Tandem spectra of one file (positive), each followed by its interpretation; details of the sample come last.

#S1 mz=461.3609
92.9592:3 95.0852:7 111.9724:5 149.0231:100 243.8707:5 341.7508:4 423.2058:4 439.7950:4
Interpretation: Tentative composition C29H49O4+. Class: Benzene and substituted derivatives. Retention 64.3 min.
Possible structures for C29H48O4 [M+H]+ (probability): 1-O-decyl 2-O-undecyl benzene-1,2-dicarboxylate, CCCCCCCCCCCOC(=O)c1ccccc1C(=O)OCCCCCCCCCC, p=20%; 1-O-decyl 2-O-(9-methyldecyl) benzene-1,2-dicarboxylate, CCCCCCCCCCOC(=O)c1ccccc1C(=O)OCCCCCCCCC(C)C, p=6%; 1-O-hexadecyl 2-O-(3-methylbutyl) benzene-1,2-dicarboxylate, CCCCCCCCCCCCCCCCOC(=O)c1ccccc1C(=O)OCCC(C)C, p=5%; CCCCCCCCCCCCCCOC(=O)c1ccccc1C(=O)OC(C)CCC(C)C, p=4%; 2-O-(8-methylnonyl) 1-O-undecyl benzene-1,2-dicarboxylate, CCCCCCCCCCCOC(=O)c1ccccc1C(=O)OCCCCCCCC(C)C, p=4%; none of these, p=61%
Peak formulas, by exact mass: 149.0231 C8H5O3+; 95.0852 C7H11+

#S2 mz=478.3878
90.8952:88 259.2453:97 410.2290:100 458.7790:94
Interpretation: Tentative composition C29H52NO4+. Retention 64.8 min.

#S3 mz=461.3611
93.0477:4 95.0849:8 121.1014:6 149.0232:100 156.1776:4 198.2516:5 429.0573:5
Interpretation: Tentative composition C29H49O4+. Class: Benzene and substituted derivatives. Retention 65.4 min.
Possible structures for C29H48O4 [M+H]+ (probability): 1-O-decyl 2-O-undecyl benzene-1,2-dicarboxylate, CCCCCCCCCCCOC(=O)c1ccccc1C(=O)OCCCCCCCCCC, p=20%; 1-O-decyl 2-O-(9-methyldecyl) benzene-1,2-dicarboxylate, CCCCCCCCCCOC(=O)c1ccccc1C(=O)OCCCCCCCCC(C)C, p=6%; 1-O-hexadecyl 2-O-(3-methylbutyl) benzene-1,2-dicarboxylate, CCCCCCCCCCCCCCCCOC(=O)c1ccccc1C(=O)OCCC(C)C, p=4%; CCCCCCCCCCCCCCOC(=O)c1ccccc1C(=O)OC(C)CCC(C)C, p=4%; 2-O-(8-methylnonyl) 1-O-undecyl benzene-1,2-dicarboxylate, CCCCCCCCCCCOC(=O)c1ccccc1C(=O)OCCCCCCCC(C)C, p=4%; none of these, p=62%
Peak formulas, by exact mass: 149.0232 C8H5O3+; 121.1014 C9H13+; 95.0849 C7H11+

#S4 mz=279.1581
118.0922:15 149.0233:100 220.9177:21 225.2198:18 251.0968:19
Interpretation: Likely formula C16H22O4 ([M+H]+, ion C16H23O4+). Class: Benzene and substituted derivatives. Retention 64.8 min.
Possible structures for C16H22O4 [M+H]+ (probability): Octyl hydrogen phthalate, CCCCCCCCOC(=O)c1ccccc1C(=O)O, p=28%; Diisobutyl phthalate, CC(C)COC(=O)c1ccccc1C(=O)OCC(C)C, p=5%; Dibutyl phthalate, CCCCOC(=O)c1ccccc1C(=O)OCCCC, p=4%; none of these, p=63%
Peak formulas, by exact mass: 149.0233 C8H5O3+ loss of C8H18O

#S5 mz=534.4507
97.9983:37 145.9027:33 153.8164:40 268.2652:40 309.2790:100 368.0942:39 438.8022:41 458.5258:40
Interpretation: Tentative composition C33H60NO4+. Retention 64.8 min.

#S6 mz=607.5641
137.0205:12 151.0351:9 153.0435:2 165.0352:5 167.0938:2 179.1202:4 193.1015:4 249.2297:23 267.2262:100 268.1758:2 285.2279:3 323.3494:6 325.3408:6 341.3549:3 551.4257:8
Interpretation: Ion formula C39H75O4+; adduct and structure open. This scan alone may not settle the call. Retention 65.1 min.

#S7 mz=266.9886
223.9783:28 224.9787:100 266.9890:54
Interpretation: Likely inorganic or metal-containing ion. Retention 65.7 min.

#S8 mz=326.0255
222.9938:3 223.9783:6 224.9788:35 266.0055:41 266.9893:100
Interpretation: Losses from the precursor: C2H4O2 to 266.0055. Candidate ion formulas, none certain: C12H12N3O4S2+, score 0.81. Top candidate: [M+H]+ of C12H11N3O4S2. Under C12H12N3O4S2+: fragment formulas: 266.9893 C10H7N2O3S2+, 266.0055 C10H8N3O2S2+, 224.9788 C8H5N2O2S2+, 223.9783 C4H6N3O4S2+. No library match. Retention 65.8 min.

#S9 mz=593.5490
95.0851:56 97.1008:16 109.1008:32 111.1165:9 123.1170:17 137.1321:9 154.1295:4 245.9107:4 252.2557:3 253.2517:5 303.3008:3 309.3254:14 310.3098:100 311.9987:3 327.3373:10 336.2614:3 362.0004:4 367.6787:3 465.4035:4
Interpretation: By mass alone: 137.1321 C10H17+, 123.1170 C9H15+, 111.1165 C8H15+, 109.1008 C8H13+, 97.1008 C7H13+, 95.0851 C7H11+. No confident formula. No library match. Retention 64.4 min.

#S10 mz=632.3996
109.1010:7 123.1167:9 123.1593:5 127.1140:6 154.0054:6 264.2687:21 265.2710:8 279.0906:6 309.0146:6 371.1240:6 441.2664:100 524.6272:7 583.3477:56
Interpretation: By mass alone: 123.1167 C9H15+, 109.1010 C8H13+. No confident formula. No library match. Retention 64.5 min.

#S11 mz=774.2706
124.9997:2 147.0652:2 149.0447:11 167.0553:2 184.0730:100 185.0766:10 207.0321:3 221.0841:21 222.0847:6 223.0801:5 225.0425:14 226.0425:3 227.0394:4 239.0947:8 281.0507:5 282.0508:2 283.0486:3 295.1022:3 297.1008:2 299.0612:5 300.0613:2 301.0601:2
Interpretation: Likely siloxane background ion. Retention 65.4 min.

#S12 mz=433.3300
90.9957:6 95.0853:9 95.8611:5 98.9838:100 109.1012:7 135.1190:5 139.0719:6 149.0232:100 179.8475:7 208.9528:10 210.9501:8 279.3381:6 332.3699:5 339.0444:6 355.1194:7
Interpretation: Tentative composition C27H45O4+. Retention 65.7 min.

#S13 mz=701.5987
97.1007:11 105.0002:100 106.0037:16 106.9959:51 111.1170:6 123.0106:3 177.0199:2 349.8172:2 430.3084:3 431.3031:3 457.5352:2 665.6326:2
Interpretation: By mass alone: 111.1170 C8H15+, 97.1007 C7H13+. No confident formula. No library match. Retention 65.8 min.

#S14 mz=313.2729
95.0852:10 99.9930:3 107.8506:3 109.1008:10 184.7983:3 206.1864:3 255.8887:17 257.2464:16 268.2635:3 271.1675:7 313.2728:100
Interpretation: Tentative composition C19H37O3+. Retention 63.5 min.

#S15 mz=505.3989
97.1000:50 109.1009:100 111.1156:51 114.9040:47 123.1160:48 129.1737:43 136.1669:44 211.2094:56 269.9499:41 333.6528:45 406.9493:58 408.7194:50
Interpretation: Tentative composition C30H53N2O4+. Retention 65.6 min.

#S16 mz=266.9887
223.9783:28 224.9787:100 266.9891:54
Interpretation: Likely inorganic or metal-containing ion. Retention 64.6 min.

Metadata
Organism: Papio anubis
Acquired on: LTQ Orbitrap Velos (Thermo Scientific)
Sample metadata: material: fetal cardiac tissue
Title: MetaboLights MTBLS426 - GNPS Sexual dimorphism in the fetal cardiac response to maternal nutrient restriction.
Keywords: Papio anubis
